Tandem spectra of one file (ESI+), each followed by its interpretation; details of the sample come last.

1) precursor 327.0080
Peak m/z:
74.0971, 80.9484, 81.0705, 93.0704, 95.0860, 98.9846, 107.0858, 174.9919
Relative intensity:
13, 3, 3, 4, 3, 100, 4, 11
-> Ion formula probably C9H19Cl3O4P+. Elutes at 277 s.

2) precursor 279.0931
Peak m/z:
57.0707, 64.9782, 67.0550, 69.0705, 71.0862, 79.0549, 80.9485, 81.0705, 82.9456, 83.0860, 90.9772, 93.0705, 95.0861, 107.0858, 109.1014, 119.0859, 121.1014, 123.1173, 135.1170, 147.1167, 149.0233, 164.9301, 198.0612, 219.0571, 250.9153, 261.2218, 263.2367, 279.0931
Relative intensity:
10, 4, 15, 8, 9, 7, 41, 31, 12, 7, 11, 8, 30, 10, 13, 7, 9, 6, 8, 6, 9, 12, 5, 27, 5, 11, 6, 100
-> Ion formula probably C18H16OP+. Elutes at 278 s.

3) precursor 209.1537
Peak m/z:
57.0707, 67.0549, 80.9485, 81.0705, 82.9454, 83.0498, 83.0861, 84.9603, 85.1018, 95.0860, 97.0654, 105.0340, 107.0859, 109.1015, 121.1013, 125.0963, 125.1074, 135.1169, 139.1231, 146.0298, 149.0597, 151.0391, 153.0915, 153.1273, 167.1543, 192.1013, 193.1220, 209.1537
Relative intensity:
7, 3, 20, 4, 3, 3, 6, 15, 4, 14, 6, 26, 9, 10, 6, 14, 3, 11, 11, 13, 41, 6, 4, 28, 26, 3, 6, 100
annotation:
C4H9+ (C9H12O2 lost), C5H7+ (C8H14O2 lost), -, C6H9+ (C7H12O2 lost), -, C5H7O+ (C8H14O lost), C6H11+ (C7H10O2 lost), -, C6H13+ (C7H8O2 lost), C7H11+ (C6H10O2 lost), C6H9O+ (C7H12O lost), C7H5O+ (C6H16O lost), C8H11+ (C5H10O2 lost), C8H13+ (C5H8O2 lost), C9H13+ (C4H8O2 lost), C8H13O+ (C5H8O lost), -, C10H15+ (C3H6O2 lost), -, -, -, -, C9H13O2+ (C4H8 lost), C10H17O+ (C3H4O lost), -, -, C12H17O2+ (CH4 lost), C13H21O2+ precursor
-> Ion formula probably C13H21O2+. Elutes at 278 s.

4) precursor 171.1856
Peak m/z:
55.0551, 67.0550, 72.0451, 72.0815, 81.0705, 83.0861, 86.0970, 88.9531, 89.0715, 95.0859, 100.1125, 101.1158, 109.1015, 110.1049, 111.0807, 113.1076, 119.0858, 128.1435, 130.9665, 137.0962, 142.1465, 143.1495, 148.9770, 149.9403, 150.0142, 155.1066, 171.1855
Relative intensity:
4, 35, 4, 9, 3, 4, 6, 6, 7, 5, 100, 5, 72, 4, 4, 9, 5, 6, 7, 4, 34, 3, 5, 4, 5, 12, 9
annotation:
-, C5H7+ (C5H16N2 lost), -, C4H10N+ (C6H13N lost), -, C6H11+ (C4H12N2 lost), C5H12N+ (C5H11N lost), -, -, -, C6H14N+ (C4H9N lost), -, -, -, -, C6H13N2+ (C4H10 lost), -, C8H18N+ (C2H5N lost), -, -, -, -, -, -, -, -, C10H23N2+ precursor
-> Ion C10H23N2+, likely [M+H]+ of C10H22N2; structure open. Elutes at 279 s.

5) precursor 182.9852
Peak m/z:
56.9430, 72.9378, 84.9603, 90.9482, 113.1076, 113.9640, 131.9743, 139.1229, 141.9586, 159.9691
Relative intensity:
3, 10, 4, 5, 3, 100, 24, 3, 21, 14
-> Likely inorganic or metal-containing ion. Elutes at 279 s.

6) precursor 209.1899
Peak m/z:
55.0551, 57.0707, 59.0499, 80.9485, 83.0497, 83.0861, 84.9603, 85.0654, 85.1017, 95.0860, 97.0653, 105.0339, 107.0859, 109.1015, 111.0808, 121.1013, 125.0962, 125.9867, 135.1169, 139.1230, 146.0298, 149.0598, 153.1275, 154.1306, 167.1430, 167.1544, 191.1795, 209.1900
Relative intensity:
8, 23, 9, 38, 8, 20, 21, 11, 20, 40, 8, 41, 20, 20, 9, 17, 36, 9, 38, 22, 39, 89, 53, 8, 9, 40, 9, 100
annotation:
C4H7+ (C10H18O lost), C4H9+ (C10H16O lost), C3H7O+ (C11H18 lost), -, C5H7O+ (C9H18 lost), C6H11+ (C8H14O lost), -, C5H9O+ (C9H16 lost), C6H13+ (C8H12O lost), C7H11+ (C7H14O lost), C6H9O+ (C8H16 lost), -, C8H11+ (C6H14O lost), C8H13+ (C6H12O lost), C7H11O+ (C7H14 lost), C9H13+ (C5H12O lost), C8H13O+ (C6H12 lost), -, C10H15+ (C4H10O lost), -, -, -, C10H17O+ (C4H8 lost), -, C11H19O+ (C3H6 lost), -, C14H23+ (H2O lost), C14H25O+ precursor
-> Composition C14H25O+; not identified further. Elutes at 279 s.
Candidates for C14H26O2 [M+H-H2O]+, with the chance of each: 0.23 2,4,7,9-Tetramethyl-5-decyne-4,7-diol, CC(C)CC(C)(O)C#CC(C)(O)CC(C)C; 0.77 other

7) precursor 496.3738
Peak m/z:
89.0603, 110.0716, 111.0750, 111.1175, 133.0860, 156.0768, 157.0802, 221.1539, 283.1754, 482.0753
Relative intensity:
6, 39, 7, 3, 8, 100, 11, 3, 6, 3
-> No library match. Candidate ion formulas, none certain: C27H50N3O5+ (score 0.10, explains 60%). By mass alone: 156.0768 C6H10N3O2+, 133.0860 C6H13O3+, 110.0716 C5H8N3+, 89.0603 C4H9O2+. Commonly read as 110.0716 (histidine immonium), though other structures fit. Elutes at 280 s.

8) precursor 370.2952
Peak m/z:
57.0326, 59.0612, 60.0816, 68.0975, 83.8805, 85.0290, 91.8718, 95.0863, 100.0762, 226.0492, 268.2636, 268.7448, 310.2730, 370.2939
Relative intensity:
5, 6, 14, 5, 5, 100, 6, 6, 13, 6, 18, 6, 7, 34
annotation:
-, -, C3H10N+, -, -, C4H5O2+, -, C7H11+, C5H10NO+, -, C17H34NO+ (C4H6O3 lost), -, -, C21H40NO4+ precursor
-> Ion C21H40NO4+, likely [M]+ of C21H40NO4; structure open. Class: Fatty Acyls. Elutes at 285 s.

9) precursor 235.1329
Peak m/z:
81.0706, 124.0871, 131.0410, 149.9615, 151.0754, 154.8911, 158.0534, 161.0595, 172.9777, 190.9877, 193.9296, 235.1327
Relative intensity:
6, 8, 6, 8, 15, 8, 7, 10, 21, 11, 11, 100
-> Composition C14H19O3+; not identified further. This scan alone may not settle the call. Elutes at 286 s.

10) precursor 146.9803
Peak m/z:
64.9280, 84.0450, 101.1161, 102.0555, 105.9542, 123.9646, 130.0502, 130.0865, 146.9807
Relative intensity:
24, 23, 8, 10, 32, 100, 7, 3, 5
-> Likely inorganic or metal-containing ion. Elutes at 286 s.

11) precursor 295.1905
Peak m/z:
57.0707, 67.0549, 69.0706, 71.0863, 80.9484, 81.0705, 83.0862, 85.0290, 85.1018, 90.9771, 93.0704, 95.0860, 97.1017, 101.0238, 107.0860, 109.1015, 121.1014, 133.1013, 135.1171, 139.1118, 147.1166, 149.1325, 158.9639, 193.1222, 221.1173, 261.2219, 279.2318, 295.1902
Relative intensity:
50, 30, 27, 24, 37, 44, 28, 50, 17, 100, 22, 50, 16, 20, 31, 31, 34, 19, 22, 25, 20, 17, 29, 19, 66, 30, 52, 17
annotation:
C4H9+, C5H7+, C5H9+, C5H11+, -, C6H9+, C6H11+, C4H5O2+, C6H13+, -, C7H9+, C7H11+, C7H13+ (C10H14O4 lost), C4H5O3+ (C13H22O lost), C8H11+ (C9H16O4 lost), C8H13+ (C9H14O4 lost), C9H13+ (C8H14O4 lost), C10H13+ (C7H14O4 lost), C10H15+ (C7H12O4 lost), C9H15O+ (C8H12O3 lost), C11H15+ (C6H12O4 lost), C11H17+ (C6H10O4 lost), -, C12H17O2+ (C5H10O2 lost), C13H17O3+ (C4H10O lost), -, -, C17H27O4+ precursor
-> Ion formula probably C17H27O4+. Elutes at 287 s.

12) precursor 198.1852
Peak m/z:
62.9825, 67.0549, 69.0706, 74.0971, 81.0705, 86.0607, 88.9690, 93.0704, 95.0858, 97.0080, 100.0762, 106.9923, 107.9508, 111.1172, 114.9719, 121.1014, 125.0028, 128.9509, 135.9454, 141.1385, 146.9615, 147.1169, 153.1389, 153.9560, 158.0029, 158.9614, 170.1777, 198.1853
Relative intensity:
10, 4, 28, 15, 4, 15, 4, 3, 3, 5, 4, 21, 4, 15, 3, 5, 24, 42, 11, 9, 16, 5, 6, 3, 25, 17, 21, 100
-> Likely inorganic or metal-containing ion. This scan alone may not settle the call. Elutes at 288 s.

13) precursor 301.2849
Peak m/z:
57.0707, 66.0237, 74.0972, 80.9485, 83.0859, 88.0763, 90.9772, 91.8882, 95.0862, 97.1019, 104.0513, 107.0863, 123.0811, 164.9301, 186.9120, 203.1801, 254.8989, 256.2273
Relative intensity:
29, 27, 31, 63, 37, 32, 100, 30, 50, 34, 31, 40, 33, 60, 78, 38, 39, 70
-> Ion formula probably C17H37N2O2+. Some main peaks are unassigned, so the spectrum may be mixed. Elutes at 288 s.

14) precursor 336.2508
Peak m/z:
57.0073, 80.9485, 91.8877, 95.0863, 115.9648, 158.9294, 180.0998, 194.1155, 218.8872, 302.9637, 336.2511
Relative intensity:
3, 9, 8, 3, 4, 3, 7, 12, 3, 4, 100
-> Ion formula probably C18H35NNaO3+. This scan alone may not settle the call. Elutes at 288 s.

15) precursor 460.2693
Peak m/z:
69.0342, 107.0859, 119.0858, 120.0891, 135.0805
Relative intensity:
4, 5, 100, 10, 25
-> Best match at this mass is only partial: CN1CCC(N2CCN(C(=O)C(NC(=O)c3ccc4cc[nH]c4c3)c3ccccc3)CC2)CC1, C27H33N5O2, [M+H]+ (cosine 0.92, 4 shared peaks). Candidate ion formulas, none certain: C26H38NO6+ (score 0.82, explains 76%). Assuming C26H38NO6+: fragment formulas: 135.0805 C9H11O+, 119.0858 C9H11+, 107.0859 C8H11+. Elutes at 289 s.

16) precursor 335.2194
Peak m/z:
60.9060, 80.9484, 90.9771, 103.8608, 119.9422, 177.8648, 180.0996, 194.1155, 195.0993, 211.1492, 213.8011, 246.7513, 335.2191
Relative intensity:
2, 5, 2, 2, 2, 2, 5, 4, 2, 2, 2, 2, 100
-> Composition C18H32NaO4+; not identified further. This scan alone may not settle the call. Elutes at 290 s.

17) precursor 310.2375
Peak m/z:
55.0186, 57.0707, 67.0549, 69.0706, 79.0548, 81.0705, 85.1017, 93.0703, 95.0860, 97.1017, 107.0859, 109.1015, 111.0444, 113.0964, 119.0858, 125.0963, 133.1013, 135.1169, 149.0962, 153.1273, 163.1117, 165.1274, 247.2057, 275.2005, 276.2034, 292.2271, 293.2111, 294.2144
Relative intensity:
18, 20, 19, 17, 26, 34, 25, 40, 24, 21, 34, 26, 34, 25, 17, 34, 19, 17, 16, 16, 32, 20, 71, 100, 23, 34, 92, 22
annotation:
C3H3O+, C4H9+, C5H7+, C5H9+, C6H7+, C6H9+, C6H13+, C7H9+, C7H11+, C7H13+, C8H11+, C8H13+, C6H7O2+ (C12H25NO lost), C7H13O+ (C11H19NO2 lost), C9H11+ (C9H21NO3 lost), C8H13O+ (C10H19NO2 lost), C10H13+ (C8H19NO3 lost), C10H15+ (C8H17NO3 lost), C10H13O+ (C8H19NO2 lost), C10H17O+ (C8H15NO2 lost), C11H15O+ (C7H17NO2 lost), C11H17O+ (C7H15NO2 lost), C17H27O+ (CH5NO2 lost), C18H27O2+ (H2O + NH3 lost), -, C18H30NO2+ (H2O lost), C18H29O3+ (NH3 lost), -
-> Tentatively the lipid FA 18:3;O2 amide (C18H31NO3, [M+H]+). Elutes at 290 s.

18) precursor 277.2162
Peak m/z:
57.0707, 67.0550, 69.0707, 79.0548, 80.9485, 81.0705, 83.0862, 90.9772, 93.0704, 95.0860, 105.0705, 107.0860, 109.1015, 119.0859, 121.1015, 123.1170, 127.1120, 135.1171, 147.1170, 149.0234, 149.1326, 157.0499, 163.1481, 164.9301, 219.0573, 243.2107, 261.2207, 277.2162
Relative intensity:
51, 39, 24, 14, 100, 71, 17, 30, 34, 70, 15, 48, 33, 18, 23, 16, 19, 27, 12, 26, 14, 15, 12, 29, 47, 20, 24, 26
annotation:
C4H9+, C5H7+, C5H9+, C6H7+ (C12H22O2 lost), -, C6H9+ (C12H20O2 lost), C6H11+ (C12H18O2 lost), -, C7H9+ (C11H20O2 lost), C7H11+ (C11H18O2 lost), C8H9+ (C10H20O2 lost), C8H11+ (C10H18O2 lost), C8H13+ (C10H16O2 lost), C9H11+ (C9H18O2 lost), C9H13+ (C9H16O2 lost), C9H15+ (C9H14O2 lost), C8H15O+ (C10H14O lost), C10H15+ (C8H14O2 lost), C11H15+ (C7H14O2 lost), -, C11H17+ (C7H12O2 lost), -, C12H19+ (C6H10O2 lost), -, -, -, -, C18H29O2+ precursor
-> Composition C18H29O2+; not identified further. Possibly formed in the source. Elutes at 292 s.

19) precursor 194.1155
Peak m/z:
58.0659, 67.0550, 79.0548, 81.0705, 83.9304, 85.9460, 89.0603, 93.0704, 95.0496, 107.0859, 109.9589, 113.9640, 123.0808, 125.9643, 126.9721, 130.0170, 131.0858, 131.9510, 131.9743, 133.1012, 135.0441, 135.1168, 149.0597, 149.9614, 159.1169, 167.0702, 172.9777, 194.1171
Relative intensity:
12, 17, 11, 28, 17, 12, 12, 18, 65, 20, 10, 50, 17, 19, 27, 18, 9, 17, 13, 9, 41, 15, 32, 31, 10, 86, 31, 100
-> Likely inorganic or metal-containing ion. This scan alone may not settle the call. Elutes at 294 s.

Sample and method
Organism or sample type: Homo sapiens
Acquired on: Q Exactive
Study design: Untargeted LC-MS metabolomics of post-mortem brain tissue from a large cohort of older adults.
Material: brain tissue
Data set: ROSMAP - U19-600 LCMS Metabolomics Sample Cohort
Tags: brain
Accession: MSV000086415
